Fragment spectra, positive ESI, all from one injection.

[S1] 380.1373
25-100%: [91.054 [C7H7+]	132.081 [C9H10N+]	380.139 [C24H18N3O2+ precursor]]
5-25%: [133.084	303.086	323.117 [C22H15N2O+ (C2H3NO lost)]]
0-5%: [81.070	95.085	105.070	109.101	119.085	121.101	123.044	133.101	145.101	147.116	189.163	240.966	241.119	285.077	324.120	366.073]
What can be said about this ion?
Tentatively Benzomalvin B, CN1C(=O)c2ccccc2-n2c(nc3ccccc3c2=O)C1=Cc1ccccc1 (C24H17N3O2, [M+H]+). Retention 5.0 min.
Structure candidates for C24H17N3O2 [M+H]+, most likely first: Benzomalvin B, CN1C(=O)c2ccccc2-n2c(nc3ccccc3c2=O)C1=Cc1ccccc1 (69%); none of these (31%)

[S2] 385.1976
25-100%: [245.151 [C14H22NaO2+]	385.198 [C21H30NaO5+ precursor]]
5-25%: [163.036 [C7H8NaO3+]]
0-5%: [246.154]
Identity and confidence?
Ion C21H30NaO5+, likely [M+Na]+ of C21H30O5; structure open. Retention 4.7 min.
Structure candidates for C21H30O5 [M+Na]+, most likely first: Talarolutin A, CC1CC(=O)C2=C(O1)OC1(C)CCC3C(C)(C)C(O)CC(=O)C3(C)C1C2 (6%); CC1CC(=O)C2=C(O1)OC1(C)CCC3(O)C(C)(C)CCC(=O)C3(C)C1C2 (4%); none of these (90%)

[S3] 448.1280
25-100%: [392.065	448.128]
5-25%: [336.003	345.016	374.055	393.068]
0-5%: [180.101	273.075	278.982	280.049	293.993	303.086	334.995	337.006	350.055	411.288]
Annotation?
Likely metal adduct ion. Retention 4.8 min.

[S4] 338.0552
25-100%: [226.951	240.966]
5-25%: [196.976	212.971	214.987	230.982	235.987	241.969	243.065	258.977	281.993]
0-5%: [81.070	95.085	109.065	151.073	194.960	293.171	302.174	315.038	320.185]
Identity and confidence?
Likely inorganic or metal-containing ion. Retention 4.7 min.

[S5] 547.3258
25-100%: [367.262 [C25H35O2+]	385.273 [C25H37O3+]]
5-25%: [81.070 [C6H9+]	85.028 [C4H5O2+]	93.070 [C7H9+]	95.085 [C7H11+]	107.085 [C8H11+]	109.101 [C8H13+]	119.085 [C9H11+]	121.101	133.101 [C10H13+]	135.117 [C10H15+]	147.117 [C11H15+]	149.132 [C11H17+]	159.117 [C12H15+]	161.132 [C12H17+]	163.148 [C12H19+]	201.163 [C15H21+]	215.179 [C16H23+]	231.137 [C15H19O2+]	349.251 [C25H33O+]	386.276]
Which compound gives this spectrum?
Ion C31H47O8+, likely [M+H]+ of C31H46O8; structure open. Retention 4.9 min.

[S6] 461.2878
25-100%: [407.257 [C27H35O3+ (3 H2O lost)]	425.267 [C27H37O4+ (2 H2O lost)]	443.277 [C27H39O5+ (H2O lost)]	461.291 [C27H41O6+ precursor]]
5-25%: [67.054 [C5H7+]	81.070 [C6H9+]	85.065 [C5H9O+]	95.049 [C6H7O+]	95.086 [C7H11+]	113.059 [C6H9O2+]	123.080 [C8H11O+]	145.101 [C11H13+]	147.044 [C9H7O2+]	283.169 [C19H23O2+]	311.200 [C21H27O2+]	313.214	329.211 [C21H29O3+]	337.215	389.245	398.232	426.271	444.281]
Identity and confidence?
Ion C27H41O6+, likely [M+H]+ of C27H40O6; structure open. Retention 4.9 min.

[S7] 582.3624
25-100%: [301.070 [C16H13O6+]	367.262	385.273 [C25H37O3+]]
5-25%: [81.070 [C6H9+]	85.028 [C4H5O2+]	95.085 [C7H11+]	107.085 [C8H11+]	109.101 [C8H13+]	119.085 [C9H11+]	121.101	133.101 [C10H13+]	135.117 [C10H15+]	147.117 [C11H15+]	149.132 [C11H17+]	201.163 [C15H21+]	215.179 [C16H23+]	231.137 [C15H19O2+]	243.065 [C14H11O4+]	283.059 [C16H11O5+]	349.251	386.277	403.283 [C25H39O4+]]
Identity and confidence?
Ion C31H52NO9+, likely [M+NH4]+ of C31H48O9; structure open. Retention 4.9 min.

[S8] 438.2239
25-100%: [438.224 [C24H33NNaO5+ precursor]]
5-25%: [210.037 [C7H9NNaO5+]	394.198 [C22H29NNaO4+ (C2H4O lost)]]
0-5%: [70.065 [C4H8N+]	81.070 [C6H9+]	93.070 [C7H9+]	95.085 [C7H11+]	107.085 [C8H11+]	109.101 [C8H13+]	123.117 [C9H15+]	257.079 [C15H13O4+]	283.060	301.069	303.031	313.015	331.025	345.005	349.036	372.052	375.015	395.201	420.209]
Identity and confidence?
Ion C24H33NNaO5+, likely [M+Na]+ of C24H33NO5; structure open. This scan alone may not settle the call. Retention 4.9 min.

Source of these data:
Source: Alternaria
Instrument: Q Exactive
Study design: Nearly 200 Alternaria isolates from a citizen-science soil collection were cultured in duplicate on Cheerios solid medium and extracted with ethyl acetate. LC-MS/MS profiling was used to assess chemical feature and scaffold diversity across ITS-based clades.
Time: 3 weeks
Method: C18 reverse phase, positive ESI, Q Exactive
Extract: ethyl acetate
Material: fungal culture extract
Data set: Chemical and Genetic Fungal Diversity
